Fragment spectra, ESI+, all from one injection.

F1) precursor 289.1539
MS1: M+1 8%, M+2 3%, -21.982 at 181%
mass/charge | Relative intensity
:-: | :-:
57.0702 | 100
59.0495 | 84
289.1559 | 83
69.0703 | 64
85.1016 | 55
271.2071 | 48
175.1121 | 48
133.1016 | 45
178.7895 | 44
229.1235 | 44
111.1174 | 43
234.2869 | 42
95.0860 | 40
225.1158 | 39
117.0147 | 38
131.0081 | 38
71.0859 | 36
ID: Likely Tributyl phosphate, CCCCOP(=O)(OCCCC)OCCCC (C12H27O4P, [M+Na]+). Class: Organic phosphoric acids and derivatives. This ion alone may not settle the call. Estimated probability 0.86. tR 614 s. CE 35.
Fragment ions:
57.0702: C4H9+ (piece *CCCC)
59.0495: C3H7O+
69.0703: C5H9+
71.0859: C5H11+
85.1016: C6H13+
95.0860: C7H11+
111.1174: C8H15+
133.1016: C10H13+
289.1559: C12H27NaO4P+ precursor

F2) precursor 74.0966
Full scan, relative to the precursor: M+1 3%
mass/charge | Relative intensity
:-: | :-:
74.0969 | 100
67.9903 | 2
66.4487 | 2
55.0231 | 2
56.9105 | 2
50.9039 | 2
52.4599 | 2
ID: Tentative composition C4H12N+. tR 615 s. CE 35.

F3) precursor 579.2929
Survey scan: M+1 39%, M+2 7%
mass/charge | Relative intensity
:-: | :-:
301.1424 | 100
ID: Tentative composition C32H44NaO8+. A better scan would help confirm this. Estimated probability 0.87. tR 615 s. CE 35.
Fragment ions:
301.1424: C16H22NaO4+

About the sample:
Species: Vibrio cholerae
Instrument: Thermo Fusion Orbitrap
Material: bacterial cells
Method: rp pos
Strain: N16961 background
Genotype: wild type
Sample metadata: sample source: Bacterial origin
Title: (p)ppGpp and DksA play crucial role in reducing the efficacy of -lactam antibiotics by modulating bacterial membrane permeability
